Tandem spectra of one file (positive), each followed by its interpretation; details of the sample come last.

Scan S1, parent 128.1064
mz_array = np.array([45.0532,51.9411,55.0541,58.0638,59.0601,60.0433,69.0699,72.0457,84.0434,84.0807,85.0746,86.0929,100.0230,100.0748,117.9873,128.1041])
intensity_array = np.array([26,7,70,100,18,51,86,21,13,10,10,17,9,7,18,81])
The ion is C7H14NO+. A better scan would help confirm this. Observed at 809 s.

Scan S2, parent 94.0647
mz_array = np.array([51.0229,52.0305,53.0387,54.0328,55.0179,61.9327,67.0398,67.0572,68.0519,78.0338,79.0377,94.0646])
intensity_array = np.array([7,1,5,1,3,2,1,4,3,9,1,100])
The ion is C6H8N+. A better scan would help confirm this. (p = 0.98). Observed at 812 s.
Peak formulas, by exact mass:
m/z 51.0229 C4H3+ (C2H5N lost)
m/z 53.0387 C4H5+ (C2H3N lost)
m/z 78.0338 C5H4N+ (CH4 lost)
m/z 94.0646 C6H8N+ (precursor)

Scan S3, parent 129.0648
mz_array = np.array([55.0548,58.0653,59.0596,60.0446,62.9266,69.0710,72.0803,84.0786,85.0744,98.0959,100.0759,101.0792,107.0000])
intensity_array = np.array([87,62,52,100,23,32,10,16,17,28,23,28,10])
The ion is C5H9N2O2+. A better scan would help confirm this. (p = 0.95). Observed at 815 s.
Peak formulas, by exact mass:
m/z 55.0548 C4H7+ (CH2N2O2 lost)
m/z 58.0653 C3H8N+ (C2HNO2 lost)
m/z 59.0596 C2H7N2+ (C3H2O2 lost)
m/z 60.0446 C2H6NO+ (C3H3NO lost)

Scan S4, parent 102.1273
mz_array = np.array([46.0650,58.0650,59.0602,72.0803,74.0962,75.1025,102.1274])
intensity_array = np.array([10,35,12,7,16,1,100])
Likely Triethylamine, CCN(CC)CC (C6H15N, [M+H]+). Likely class: Organonitrogen compounds. (p = 0.82). Observed at 815 s.
Peak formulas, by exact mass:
m/z 46.0650 C2H8N+ (C4H8 lost)
m/z 58.0650 C3H8N+ (C3H8 lost)
m/z 72.0803 C4H10N+ (C2H6 lost)
m/z 74.0962 C4H12N+ (C2H4 lost)
m/z 102.1274 C6H16N+ (precursor)
Ranked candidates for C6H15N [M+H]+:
Triethylamine, CCN(CC)CC: 0.82
not listed: 0.18

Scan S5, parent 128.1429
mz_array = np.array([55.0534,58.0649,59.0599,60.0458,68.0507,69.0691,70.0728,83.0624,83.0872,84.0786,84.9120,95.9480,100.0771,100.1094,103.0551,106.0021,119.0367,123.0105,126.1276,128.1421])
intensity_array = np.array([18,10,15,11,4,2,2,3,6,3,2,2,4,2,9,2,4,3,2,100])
The ion is C8H18N+. A better scan would help confirm this. Observed at 821 s.

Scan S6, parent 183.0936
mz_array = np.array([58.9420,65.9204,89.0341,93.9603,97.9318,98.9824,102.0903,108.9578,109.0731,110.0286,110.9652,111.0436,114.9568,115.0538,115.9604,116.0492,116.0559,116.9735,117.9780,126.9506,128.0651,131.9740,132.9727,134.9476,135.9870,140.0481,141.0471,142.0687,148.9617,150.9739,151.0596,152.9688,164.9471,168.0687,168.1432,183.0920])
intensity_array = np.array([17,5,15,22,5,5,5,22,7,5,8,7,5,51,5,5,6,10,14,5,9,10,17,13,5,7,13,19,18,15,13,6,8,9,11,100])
Neutral losses: C3H6 to 141.0471. Observed at 825 s.

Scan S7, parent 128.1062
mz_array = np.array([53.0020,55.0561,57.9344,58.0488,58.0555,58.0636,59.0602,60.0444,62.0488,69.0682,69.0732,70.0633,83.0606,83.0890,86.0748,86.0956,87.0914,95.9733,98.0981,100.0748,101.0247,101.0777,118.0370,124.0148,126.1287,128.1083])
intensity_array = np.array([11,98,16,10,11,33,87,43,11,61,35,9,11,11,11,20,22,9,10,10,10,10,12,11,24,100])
Ion formula probably C7H14NO+. Observed at 831 s.

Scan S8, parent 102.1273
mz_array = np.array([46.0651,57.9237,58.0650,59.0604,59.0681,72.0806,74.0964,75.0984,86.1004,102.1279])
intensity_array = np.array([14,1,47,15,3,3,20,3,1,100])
Likely Triethylamine, CCN(CC)CC (C6H15N, [M+H]+). Likely class: Organonitrogen compounds. (p = 0.82). Observed at 838 s.
Peak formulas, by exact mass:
m/z 46.0651 C2H8N+ (C4H8 lost)
m/z 58.0650 C3H8N+ (C3H8 lost)
m/z 72.0806 C4H10N+ (C2H6 lost)
m/z 74.0964 C4H12N+ (C2H4 lost)
m/z 102.1279 C6H16N+ (precursor)
Ranked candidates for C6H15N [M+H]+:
Triethylamine, CCN(CC)CC: 0.82
not listed: 0.18

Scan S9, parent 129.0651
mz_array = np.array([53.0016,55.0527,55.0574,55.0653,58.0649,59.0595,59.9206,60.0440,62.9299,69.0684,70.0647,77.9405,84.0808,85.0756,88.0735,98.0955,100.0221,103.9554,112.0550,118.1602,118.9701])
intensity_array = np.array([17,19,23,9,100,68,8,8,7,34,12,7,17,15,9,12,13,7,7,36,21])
Ion C5H9N2O2+, likely [M+H]+ of C5H8N2O2; structure open. (p = 0.86). Observed at 846 s.
Peak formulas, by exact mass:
m/z 53.0016 C3HO+ (C2H8N2O lost)
m/z 58.0649 C3H8N+ (C2HNO2 lost)
m/z 59.0595 C2H7N2+ (C3H2O2 lost)
m/z 60.0440 C2H6NO+ (C3H3NO lost)
m/z 70.0647 C4H8N+ (CHNO2 lost)
m/z 85.0756 C4H9N2+ (CO2 lost)
Ranked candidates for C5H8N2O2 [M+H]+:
5,6-dihydro thymine, CC1CNC(=O)NC1=O: 0.13
1-methyldiazinane-3,5-dione, CN1CC(=O)CC(=O)N1: 0.05
5,5-Dimethylhydantoin, CC1(C)NC(=O)NC1=O: 0.04
not listed: 0.78

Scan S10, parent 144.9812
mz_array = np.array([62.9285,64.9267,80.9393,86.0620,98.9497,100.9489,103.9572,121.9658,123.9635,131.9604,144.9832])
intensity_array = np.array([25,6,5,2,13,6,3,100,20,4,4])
Likely inorganic or metal-containing ion. (p = 0.80). Observed at 848 s.

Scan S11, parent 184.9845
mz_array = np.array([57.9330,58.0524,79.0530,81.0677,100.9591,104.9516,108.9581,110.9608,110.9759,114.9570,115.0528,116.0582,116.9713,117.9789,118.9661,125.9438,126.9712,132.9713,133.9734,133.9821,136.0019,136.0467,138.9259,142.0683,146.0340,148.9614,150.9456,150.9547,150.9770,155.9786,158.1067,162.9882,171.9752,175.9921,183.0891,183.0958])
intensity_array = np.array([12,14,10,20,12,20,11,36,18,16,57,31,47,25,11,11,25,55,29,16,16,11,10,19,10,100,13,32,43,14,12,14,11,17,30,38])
Likely inorganic or metal-containing ion. (p = 0.65). Observed at 850 s.

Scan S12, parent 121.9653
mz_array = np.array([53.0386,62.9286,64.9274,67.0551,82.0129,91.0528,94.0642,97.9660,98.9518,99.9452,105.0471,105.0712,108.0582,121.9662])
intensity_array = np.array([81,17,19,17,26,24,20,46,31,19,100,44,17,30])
No annotation. Observed at 852 s.

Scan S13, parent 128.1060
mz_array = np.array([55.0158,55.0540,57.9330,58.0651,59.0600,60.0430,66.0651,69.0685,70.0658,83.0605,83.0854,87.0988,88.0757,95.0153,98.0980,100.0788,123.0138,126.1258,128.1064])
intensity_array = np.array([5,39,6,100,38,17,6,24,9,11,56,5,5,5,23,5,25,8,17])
Ion C7H14NO+, likely [M+H]+ of C7H13NO; structure open. A better scan would help confirm this. (p = 0.77). Observed at 868 s.
Peak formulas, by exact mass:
m/z 55.0540 C4H7+ (C3H7NO lost)
m/z 58.0651 C3H8N+ (C4H6O lost)
m/z 70.0658 C4H8N+ (C3H6O lost)
m/z 83.0854 C6H11+ (CH3NO lost)
m/z 88.0757 C4H10NO+ (C3H4 lost)
m/z 128.1064 C7H14NO+ (precursor)

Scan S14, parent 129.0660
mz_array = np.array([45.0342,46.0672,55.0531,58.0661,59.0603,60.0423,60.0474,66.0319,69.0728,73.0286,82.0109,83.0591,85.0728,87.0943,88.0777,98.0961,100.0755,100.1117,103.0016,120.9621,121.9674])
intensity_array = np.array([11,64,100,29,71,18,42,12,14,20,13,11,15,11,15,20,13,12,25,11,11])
Ion C5H9N2O2+, likely [M+H]+ of C5H8N2O2; structure open. Observed at 868 s.

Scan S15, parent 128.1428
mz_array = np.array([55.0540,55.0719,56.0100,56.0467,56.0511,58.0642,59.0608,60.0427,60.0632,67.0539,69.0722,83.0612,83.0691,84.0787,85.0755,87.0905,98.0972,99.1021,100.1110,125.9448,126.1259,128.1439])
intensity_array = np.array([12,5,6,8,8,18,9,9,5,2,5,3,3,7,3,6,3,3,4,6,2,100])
Ion C8H18N+, likely [M+H]+ of C8H17N; structure open. Observed at 869 s.

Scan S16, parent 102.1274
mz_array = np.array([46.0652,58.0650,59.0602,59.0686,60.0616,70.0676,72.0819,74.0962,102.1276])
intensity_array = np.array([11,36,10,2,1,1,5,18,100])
Likely Triethylamine, CCN(CC)CC (C6H15N, [M+H]+). Likely class: Organonitrogen compounds. (p = 0.82). Observed at 870 s.
Peak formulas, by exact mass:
m/z 46.0652 C2H8N+ (C4H8 lost)
m/z 58.0650 C3H8N+ (C3H8 lost)
m/z 74.0962 C4H12N+ (C2H4 lost)
m/z 102.1276 C6H16N+ (precursor)
Ranked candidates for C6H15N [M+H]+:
Triethylamine, CCN(CC)CC: 0.82
not listed: 0.18

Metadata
Species: Dictyotales
Instrument: UHPLC-ESI-MS qTof
Preparation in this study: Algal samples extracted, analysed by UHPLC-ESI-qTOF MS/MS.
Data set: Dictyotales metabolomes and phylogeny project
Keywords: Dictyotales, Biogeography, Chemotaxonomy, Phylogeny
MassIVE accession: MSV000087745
